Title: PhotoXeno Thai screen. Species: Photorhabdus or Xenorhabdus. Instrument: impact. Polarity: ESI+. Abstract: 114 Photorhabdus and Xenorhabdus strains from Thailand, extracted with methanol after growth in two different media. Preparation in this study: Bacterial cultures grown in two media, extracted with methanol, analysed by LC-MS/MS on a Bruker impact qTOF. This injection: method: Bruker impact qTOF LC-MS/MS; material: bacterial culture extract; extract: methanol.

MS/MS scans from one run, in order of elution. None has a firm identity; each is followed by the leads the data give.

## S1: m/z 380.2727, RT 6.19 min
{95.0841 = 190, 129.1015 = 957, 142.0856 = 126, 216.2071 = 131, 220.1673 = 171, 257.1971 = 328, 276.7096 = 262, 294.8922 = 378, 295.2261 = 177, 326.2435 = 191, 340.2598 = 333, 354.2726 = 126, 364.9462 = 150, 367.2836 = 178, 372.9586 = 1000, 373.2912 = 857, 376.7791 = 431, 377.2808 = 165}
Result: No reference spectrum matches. Formula: undetermined. Losses from the precursor: 3 H2O to 326.2435.

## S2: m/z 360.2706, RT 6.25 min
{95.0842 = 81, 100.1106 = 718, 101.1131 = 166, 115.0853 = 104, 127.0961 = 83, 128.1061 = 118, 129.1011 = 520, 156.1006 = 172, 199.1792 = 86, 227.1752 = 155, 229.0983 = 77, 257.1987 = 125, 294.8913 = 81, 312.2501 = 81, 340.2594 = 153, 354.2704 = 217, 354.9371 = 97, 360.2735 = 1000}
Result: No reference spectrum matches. Formula: undetermined. Low-mass fragments fit 115.0853 C5H11N2O+, 100.1106 C6H14N+.

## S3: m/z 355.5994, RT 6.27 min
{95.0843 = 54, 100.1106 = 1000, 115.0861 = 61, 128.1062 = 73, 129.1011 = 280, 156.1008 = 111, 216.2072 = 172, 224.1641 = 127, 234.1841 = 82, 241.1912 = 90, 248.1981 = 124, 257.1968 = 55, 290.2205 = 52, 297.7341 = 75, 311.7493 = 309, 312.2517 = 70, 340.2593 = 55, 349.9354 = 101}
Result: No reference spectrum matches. Formula: undetermined. Low-mass fragments fit 115.0861 C5H11N2O+, 100.1106 C6H14N+.

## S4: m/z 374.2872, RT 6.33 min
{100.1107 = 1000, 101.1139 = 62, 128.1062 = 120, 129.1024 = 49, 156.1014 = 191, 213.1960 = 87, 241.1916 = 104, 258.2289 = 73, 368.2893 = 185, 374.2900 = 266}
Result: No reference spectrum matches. Formula candidates: C20H40NO5+, score 0.40. Low-mass fragments fit 100.1107 C6H14N+.

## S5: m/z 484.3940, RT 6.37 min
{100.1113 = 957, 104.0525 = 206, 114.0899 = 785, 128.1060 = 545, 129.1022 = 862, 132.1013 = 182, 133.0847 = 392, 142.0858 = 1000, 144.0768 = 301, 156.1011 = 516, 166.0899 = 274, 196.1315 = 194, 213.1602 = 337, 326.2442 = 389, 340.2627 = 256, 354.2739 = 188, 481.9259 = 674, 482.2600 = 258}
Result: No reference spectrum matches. Formula: undetermined. Low-mass fragments fit 100.1113 C6H14N+.

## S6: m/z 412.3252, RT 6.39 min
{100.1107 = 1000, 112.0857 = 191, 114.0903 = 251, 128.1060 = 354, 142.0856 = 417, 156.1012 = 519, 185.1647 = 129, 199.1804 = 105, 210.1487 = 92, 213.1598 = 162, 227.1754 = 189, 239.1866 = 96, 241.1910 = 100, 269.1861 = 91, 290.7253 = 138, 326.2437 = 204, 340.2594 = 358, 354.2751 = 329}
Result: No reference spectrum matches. Formula: undetermined. Low-mass fragments fit 100.1107 C6H14N+.

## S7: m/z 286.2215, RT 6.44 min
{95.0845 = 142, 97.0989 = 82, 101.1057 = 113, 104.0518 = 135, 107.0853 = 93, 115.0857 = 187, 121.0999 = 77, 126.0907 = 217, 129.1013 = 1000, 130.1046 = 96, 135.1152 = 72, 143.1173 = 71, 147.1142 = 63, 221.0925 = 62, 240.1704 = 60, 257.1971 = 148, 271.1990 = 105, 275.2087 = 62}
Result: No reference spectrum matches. Formula candidates: C13H28N5O2+, score 0.13. Low-mass fragments fit 115.0857 C5H11N2O+, 101.1057 C5H13N2+, 97.0989 C7H13+.

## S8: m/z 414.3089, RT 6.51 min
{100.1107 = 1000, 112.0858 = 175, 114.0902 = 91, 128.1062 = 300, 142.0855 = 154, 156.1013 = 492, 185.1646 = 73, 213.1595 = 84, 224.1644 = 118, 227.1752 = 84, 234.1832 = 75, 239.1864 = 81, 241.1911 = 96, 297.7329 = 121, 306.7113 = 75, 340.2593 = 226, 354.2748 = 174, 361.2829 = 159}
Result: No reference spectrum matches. Formula candidates: C25H40N3O2+, score 0.19. Low-mass fragments fit 100.1107 C6H14N+.

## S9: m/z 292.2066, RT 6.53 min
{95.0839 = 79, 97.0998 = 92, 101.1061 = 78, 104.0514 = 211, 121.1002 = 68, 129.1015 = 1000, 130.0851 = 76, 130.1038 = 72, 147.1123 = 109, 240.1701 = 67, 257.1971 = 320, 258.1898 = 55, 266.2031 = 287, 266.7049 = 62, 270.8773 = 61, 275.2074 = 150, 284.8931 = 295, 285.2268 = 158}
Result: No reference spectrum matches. Formula: undetermined. Low-mass fragments fit 101.1061 C5H13N2+, 97.0998 C7H13+.

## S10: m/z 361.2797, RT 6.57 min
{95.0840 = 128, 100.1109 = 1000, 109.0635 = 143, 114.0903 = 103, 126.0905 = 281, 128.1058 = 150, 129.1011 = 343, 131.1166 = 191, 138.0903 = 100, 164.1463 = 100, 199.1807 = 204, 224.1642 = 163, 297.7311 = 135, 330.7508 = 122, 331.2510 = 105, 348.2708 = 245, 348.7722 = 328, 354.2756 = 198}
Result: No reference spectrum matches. Formula: undetermined. Low-mass fragments fit 100.1109 C6H14N+.

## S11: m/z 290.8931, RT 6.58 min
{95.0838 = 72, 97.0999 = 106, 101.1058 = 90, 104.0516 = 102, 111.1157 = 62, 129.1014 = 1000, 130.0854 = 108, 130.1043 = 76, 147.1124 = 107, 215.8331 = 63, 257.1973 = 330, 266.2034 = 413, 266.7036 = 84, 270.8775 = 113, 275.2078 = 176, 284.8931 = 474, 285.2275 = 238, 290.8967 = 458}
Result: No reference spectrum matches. Formula: undetermined.

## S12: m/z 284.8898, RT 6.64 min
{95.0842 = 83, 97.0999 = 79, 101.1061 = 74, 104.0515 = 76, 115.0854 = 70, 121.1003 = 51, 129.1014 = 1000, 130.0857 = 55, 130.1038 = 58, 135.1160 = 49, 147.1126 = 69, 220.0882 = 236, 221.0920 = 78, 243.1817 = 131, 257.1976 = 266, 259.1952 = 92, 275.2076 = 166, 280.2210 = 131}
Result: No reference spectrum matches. Formula: undetermined.

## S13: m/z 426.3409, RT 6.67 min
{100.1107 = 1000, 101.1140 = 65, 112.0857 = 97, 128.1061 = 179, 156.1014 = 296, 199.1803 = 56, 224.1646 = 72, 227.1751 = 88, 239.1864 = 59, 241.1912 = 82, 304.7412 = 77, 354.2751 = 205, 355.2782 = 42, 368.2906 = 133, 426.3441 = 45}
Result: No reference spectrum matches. Formula: undetermined. Low-mass fragments fit 100.1107 C6H14N+.

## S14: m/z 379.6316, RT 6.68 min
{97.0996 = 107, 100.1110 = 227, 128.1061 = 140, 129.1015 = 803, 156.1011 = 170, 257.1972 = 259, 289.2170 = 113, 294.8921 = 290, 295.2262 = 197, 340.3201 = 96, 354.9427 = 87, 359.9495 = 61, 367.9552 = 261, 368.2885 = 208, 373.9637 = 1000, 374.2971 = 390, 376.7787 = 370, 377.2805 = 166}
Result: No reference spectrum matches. Formula: undetermined. Low-mass fragments fit 100.1110 C6H14N+, 97.0996 C7H13+.

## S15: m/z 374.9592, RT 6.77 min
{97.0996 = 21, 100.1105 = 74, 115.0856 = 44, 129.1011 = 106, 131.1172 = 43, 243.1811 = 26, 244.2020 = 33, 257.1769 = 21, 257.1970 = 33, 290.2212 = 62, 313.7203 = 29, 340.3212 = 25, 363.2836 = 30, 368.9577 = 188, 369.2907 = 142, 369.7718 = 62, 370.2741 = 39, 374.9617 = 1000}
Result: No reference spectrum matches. Formula: undetermined. Low-mass fragments fit 115.0856 C5H11N2O+, 100.1105 C6H14N+, 97.0996 C7H13+.

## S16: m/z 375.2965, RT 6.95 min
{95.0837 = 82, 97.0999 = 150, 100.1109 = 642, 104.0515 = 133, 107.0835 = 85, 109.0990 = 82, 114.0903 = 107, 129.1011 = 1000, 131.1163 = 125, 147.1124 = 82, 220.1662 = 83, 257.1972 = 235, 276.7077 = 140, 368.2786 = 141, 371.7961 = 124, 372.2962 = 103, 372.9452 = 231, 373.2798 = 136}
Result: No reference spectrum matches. Formula candidates: C23H39N2O2+, score 0.39. Low-mass fragments fit 100.1109 C6H14N+, 97.0999 C7H13+.

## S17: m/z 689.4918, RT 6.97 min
{142.0854 = 48, 185.1644 = 93 (C10H21N2O+), 196.1332 = 144 (C11H18NO2+), 213.1598 = 188, 326.2436 = 1000, 327.2466 = 204, 439.3272 = 420, 440.3308 = 98, 552.4116 = 87}
Result: Ion C37H65N6O6+, likely [M+H]+ of C37H64N6O6; structure open. Confidence 0.71.
Possible structures for C37H64N6O6 [M+H]+ (probability): 0.08 CNC(C(=O)NC(C(=O)N(C)C(C(=O)N(C)C(C(=O)N(C)C(C(=O)NCCc1ccc(O)cc1)C(C)C)C(C)C)C(C)C)C(C)C)C(C)C | 0.07 CNC(C(=O)NC(C(=O)N(C)C(C(=O)N(C)C(C(=O)N(C)C(C(=O)NCC(O)c1ccccc1)C(C)C)C(C)C)C(C)C)C(C)C)C(C)C | 0.05 CNC(C(=O)NC(C(=O)N(C)C(C(=O)N(C)C(C(=O)N(C)C(C(=O)NCCc1ccccc1O)C(C)C)C(C)C)C(C)C)C(C)C)C(C)C (in silico) | 0.03 CNC(C(=O)NC(C(=O)N(C)C(C(=O)N(C)C(C(=O)N(C)C(C(=O)NCCc1cccc(O)c1)C(C)C)C(C)C)C(C)C)C(C)C)C(C)C (in silico) | 0.77 other

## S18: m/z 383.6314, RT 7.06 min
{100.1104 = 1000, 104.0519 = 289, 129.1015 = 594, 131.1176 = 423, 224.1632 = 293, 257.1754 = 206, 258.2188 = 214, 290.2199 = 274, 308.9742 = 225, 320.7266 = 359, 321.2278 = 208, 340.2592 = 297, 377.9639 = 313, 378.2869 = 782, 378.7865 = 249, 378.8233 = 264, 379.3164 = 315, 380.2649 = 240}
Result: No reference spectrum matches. Formula: undetermined. Low-mass fragments fit 100.1104 C6H14N+.

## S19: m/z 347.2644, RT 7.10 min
{100.1113 = 545 (C6H14N+), 101.1105 = 165, 114.0913 = 174 (C6H12NO+), 115.0852 = 271 (C5H11N2O+), 116.0700 = 457 (C5H10NO2+), 128.1059 = 227 (C7H14NO+), 129.1022 = 1000 (C6H13N2O+), 130.0630 = 466 (C9H8N+), 130.0846 = 178 (C6H12NO2+), 132.0809 = 174 (C9H10N+), 142.0865 = 315, 159.0925 = 264 (C10H11N2+ (loss of C6H24N2O4)), 213.1599 = 324, 227.1762 = 612 (C12H23N2O2+ (loss of C4H12N2O2)), 257.1969 = 195 (C12H25N4O2+ (loss of C4H10O2)), 326.2425 = 309, 329.2080 = 260, 340.2588 = 333}
Result: Best ion formula, uncertain: C16H35N4O4+. This ion alone may not settle the call. Confidence 0.59.

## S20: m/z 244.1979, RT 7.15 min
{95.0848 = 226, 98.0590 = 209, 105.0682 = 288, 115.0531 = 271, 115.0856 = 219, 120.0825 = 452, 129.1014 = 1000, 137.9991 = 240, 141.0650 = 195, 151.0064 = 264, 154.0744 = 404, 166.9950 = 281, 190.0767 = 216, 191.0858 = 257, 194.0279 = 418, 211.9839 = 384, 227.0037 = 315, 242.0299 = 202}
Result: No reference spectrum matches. Formula: undetermined.

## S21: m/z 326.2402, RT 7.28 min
{100.0747 = 391 (C5H10NO+), 100.1104 = 43 (C6H14N+), 101.1056 = 41 (C5H13N2+), 114.0904 = 263 (C6H12NO+), 128.0698 = 70 (C6H10NO2+ (loss of C11H22N2O)), 129.1013 = 303 (C6H13N2O+ (loss of C11H19NO2)), 185.1648 = 1000 (C10H21N2O+ (loss of C7H11NO2)), 186.1677 = 116, 196.1332 = 52 (C11H18NO2+ (loss of C6H14N2O)), 213.1596 = 394, 214.1620 = 78, 326.2445 = 75 (precursor)}
Result: Best ion formula, uncertain: C17H32N3O3+. May be an in-source fragment. Confidence 0.88.

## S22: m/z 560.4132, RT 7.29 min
{142.0856 = 40, 185.1646 = 168 (C10H21N2O+), 196.1329 = 94 (C11H18NO2+), 213.1595 = 275, 326.2435 = 1000, 327.2466 = 189, 439.3271 = 251, 440.3305 = 62}
Result: Tentatively CNC(C(=O)NC(C(=O)N(C)C(C(=O)N(C)C(C(=O)NCCc1ccccc1)C(C)C)C(C)C)C(C)C)C(C)C or a related isomer (C31H53N5O4, [M+H]+). Class: Carboxylic acids and derivatives. Confidence 0.55.
Possible structures for C31H53N5O4 [M+H]+ (probability): 0.55 CNC(C(=O)NC(C(=O)N(C)C(C(=O)N(C)C(C(=O)NCCc1ccccc1)C(C)C)C(C)C)C(C)C)C(C)C | 0.04 CC(C)C(N)C(=O)N(C)C(C(=O)N(C)C(C(=O)N(C)C(C(=O)NCCc1ccccc1)C(C)C)C(C)C)C(C)C (in silico) | 0.41 other

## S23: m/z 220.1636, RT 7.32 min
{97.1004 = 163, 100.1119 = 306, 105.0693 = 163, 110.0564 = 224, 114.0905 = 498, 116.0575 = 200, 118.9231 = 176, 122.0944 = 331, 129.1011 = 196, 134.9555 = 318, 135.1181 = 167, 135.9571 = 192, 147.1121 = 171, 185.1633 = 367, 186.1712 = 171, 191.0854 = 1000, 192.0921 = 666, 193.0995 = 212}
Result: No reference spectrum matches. Formula: undetermined. Losses from the precursor: C3H9NO2 to 129.1011. Low-mass fragments fit 100.1119 C6H14N+.

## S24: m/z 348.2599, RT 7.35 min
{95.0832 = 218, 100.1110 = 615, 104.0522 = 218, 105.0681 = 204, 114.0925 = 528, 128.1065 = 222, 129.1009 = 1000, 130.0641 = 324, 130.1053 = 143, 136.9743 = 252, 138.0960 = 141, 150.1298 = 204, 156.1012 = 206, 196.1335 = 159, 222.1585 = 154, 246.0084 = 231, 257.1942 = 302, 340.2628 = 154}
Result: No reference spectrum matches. Formula: undetermined. Low-mass fragments fit 114.0925 C6H12NO+, 100.1110 C6H14N+.

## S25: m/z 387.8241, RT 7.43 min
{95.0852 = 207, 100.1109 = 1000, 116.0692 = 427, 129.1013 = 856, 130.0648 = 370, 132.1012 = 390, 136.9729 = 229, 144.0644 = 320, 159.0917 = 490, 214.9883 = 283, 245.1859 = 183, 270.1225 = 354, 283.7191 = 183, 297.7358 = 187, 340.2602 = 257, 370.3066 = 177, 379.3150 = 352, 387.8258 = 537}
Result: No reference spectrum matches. Formula: undetermined. Low-mass fragments fit 130.0648 C9H8N+, 116.0692 C5H10NO2+, 100.1109 C6H14N+.
